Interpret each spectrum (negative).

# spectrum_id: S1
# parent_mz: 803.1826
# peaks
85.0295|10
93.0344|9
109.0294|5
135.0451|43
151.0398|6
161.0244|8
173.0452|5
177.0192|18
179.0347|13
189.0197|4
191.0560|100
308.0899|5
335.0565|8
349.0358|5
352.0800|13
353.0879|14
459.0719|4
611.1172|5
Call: Assigned ions: 191.0560 C7H11O6-, 135.0451 C8H7O2-. Ion C40H35O18-, likely [M-H]- of C40H36O18; structure open. Collision energy 27.5.

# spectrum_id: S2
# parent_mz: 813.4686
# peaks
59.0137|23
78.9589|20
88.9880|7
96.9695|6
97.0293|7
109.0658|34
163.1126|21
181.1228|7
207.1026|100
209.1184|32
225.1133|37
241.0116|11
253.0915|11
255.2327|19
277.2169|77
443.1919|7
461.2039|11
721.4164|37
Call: Low-mass fragments fit 163.1126 C11H15O-, 109.0658 C7H9O-, 97.0293 C5H5O2-, 59.0137 C2H3O2-. No confident formula. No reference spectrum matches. Collision energy 27.5.

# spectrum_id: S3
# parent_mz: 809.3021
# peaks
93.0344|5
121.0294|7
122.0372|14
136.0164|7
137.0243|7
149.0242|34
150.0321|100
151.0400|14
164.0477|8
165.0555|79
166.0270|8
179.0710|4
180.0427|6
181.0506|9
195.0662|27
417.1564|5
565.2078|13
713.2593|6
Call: Fragments: 195.0662 C10H11O4-, 165.0555 C9H9O3-, 149.0242 C8H5O3-. [M-H]- of C42H50O16; a weak lead is COc1cc(C(O)C(CO)Oc2c(OC)cc(C3OCC4C(c5cc(OC)c(OC(CO)C(O)c6ccc(O)c(OC)c6)c(OC)c5)OCC34)cc2OC)ccc1O or something close to it. Collision energy 27.5.
Chance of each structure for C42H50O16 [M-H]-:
COc1cc(C(O)C(CO)Oc2c(OC)cc(C3OCC4C(c5cc(OC)c(OC(CO)C(O)c6ccc(O)c(OC)c6)c(OC)c5)OCC34)cc2OC)ccc1O (17%)
COc1cc(C(O)C(CO)Oc2ccc(C(O)C(CO)Oc3c(OC)cc(C4OCC5C(c6cc(OC)c(O)c(OC)c6)OCC45)cc3OC)cc2OC)ccc1O (8%)
COc1cc(C(O)C(CO)Oc2c(OC)cc(C3OCC4C(c5cc(OC)c(OC(CO)C(O)c6cccc(O)c6OC)c(OC)c5)OCC34)cc2OC)ccc1O (3%)
something else (72%)

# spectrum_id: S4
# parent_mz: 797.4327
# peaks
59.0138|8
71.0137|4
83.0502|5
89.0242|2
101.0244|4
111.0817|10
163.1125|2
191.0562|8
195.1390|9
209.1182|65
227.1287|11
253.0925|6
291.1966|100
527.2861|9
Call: Low-mass fragments fit 111.0817 C7H11O-, 83.0502 C5H7O-, 59.0138 C2H3O2-. No confident formula. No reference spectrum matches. Collision energy 27.5.

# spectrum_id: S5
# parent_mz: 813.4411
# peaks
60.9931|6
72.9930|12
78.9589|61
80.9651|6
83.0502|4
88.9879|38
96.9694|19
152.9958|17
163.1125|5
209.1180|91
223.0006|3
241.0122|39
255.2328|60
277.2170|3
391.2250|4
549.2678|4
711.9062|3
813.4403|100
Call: Fragment formulas: 255.2328 C16H31O2-, 209.1180 C12H17O3-, 78.9589 O3P-. A weak lead: PI 29:1;O3, C38H71O16P, [M-H]-. Collision energy 27.5.

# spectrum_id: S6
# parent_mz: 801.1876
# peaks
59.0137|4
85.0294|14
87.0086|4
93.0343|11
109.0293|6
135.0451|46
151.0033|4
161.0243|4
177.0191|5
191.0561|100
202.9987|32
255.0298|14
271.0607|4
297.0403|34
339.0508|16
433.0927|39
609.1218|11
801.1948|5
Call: Peaks explained: 433.0927 C24H17O8-, 191.0561 C7H11O6-, 135.0451 C8H7O2-. Ion C37H37O20-, likely [M-H]- of C37H38O20; structure open. Collision energy 27.5.

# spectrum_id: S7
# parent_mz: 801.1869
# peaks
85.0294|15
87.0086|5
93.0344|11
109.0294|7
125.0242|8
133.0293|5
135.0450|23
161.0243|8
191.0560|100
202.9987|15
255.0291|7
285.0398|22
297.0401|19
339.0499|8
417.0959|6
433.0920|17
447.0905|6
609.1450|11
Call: Fragment formulas: 297.0401 C16H9O6-, 285.0398 C15H9O6-, 191.0560 C7H11O6-, 135.0450 C8H7O2-. Ion C37H37O20-, likely [M-H]- of C37H38O20; structure open. Collision energy 27.5.

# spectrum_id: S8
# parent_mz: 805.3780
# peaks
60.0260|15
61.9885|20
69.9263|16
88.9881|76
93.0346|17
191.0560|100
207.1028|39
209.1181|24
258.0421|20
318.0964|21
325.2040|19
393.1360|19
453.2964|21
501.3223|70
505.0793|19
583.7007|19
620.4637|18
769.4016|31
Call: Neutral losses: HCl to 769.4016. Low-mass fragments fit 93.0346 C6H5O-. No confident formula. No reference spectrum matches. Collision energy 27.5.

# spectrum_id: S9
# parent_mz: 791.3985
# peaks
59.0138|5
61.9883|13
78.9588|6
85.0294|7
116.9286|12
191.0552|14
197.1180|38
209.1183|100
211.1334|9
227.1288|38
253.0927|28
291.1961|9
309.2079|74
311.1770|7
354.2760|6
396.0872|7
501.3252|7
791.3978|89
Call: Low-mass fragments fit 85.0294 C4H5O2-, 59.0138 C2H3O2-. No confident formula. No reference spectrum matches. Collision energy 27.5.

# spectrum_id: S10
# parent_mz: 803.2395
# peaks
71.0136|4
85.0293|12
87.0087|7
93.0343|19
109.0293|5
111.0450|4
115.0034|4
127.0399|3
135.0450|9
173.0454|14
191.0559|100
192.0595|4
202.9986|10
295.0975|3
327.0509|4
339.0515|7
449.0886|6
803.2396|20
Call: Fragment formulas: 339.0515 C18H11O7-, 191.0559 C7H11O6-, 173.0454 C7H9O5-, 135.0450 C8H7O2-, 93.0343 C6H5O-, 85.0293 C4H5O2-. Tentative composition C38H43O19-. Collision energy 27.5.

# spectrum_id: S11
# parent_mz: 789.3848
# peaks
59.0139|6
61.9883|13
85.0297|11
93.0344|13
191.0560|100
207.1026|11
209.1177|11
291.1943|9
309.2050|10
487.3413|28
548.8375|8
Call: Low-mass fragments fit 93.0344 C6H5O-, 85.0297 C4H5O2-, 59.0139 C2H3O2-. No confident formula. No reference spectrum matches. Collision energy 27.5.

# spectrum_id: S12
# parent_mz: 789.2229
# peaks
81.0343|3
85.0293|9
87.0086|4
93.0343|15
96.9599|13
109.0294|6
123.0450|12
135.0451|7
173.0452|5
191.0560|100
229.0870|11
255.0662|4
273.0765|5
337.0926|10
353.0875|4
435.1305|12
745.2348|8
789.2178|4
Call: Low-mass fragments fit 123.0450 C7H7O2-, 109.0294 C6H5O2-, 93.0343 C6H5O-, 85.0293 C4H5O2-. No confident formula. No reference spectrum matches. Collision energy 27.5.

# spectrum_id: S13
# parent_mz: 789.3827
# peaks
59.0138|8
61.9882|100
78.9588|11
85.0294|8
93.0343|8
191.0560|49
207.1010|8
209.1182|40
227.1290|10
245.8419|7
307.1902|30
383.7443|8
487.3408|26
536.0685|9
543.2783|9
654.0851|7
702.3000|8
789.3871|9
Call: Low-mass fragments fit 93.0343 C6H5O-, 85.0294 C4H5O2-, 59.0138 C2H3O2-. No confident formula. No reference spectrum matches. Collision energy 27.5.

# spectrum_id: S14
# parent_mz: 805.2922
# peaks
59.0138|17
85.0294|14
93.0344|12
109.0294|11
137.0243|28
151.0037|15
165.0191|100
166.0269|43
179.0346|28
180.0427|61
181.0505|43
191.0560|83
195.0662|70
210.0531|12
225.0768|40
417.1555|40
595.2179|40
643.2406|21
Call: Neutral losses: C6H10O5 to 643.2406. Peaks explained: 191.0560 C7H11O6-, 165.0191 C8H5O4-. [M-H]- of C39H50O18; a weak lead is COc1cc(C(O)C(CO)Oc2c(OC)cc(C3OCC4C(c5cc(OC)c(OC6OC(CO)C(O)C(O)C6O)c(OC)c5)OCC34)cc2OC)cc(OC)c1O or something close to it. Collision energy 27.5.

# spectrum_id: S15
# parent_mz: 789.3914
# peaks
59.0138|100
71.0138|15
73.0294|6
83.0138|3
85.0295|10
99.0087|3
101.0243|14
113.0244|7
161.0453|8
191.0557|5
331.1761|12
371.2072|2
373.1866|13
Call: Low-mass fragments fit 161.0453 C6H9O5-, 113.0244 C5H5O3-, 101.0243 C4H5O3-, 85.0295 C4H5O2-, 73.0294 C3H5O2-, 71.0138 C3H3O2-, 59.0138 C2H3O2-. No confident formula. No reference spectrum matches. Collision energy 27.5.

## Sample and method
Organism listed for the study: Nerium oleander
MS platform: Q Exactive
Data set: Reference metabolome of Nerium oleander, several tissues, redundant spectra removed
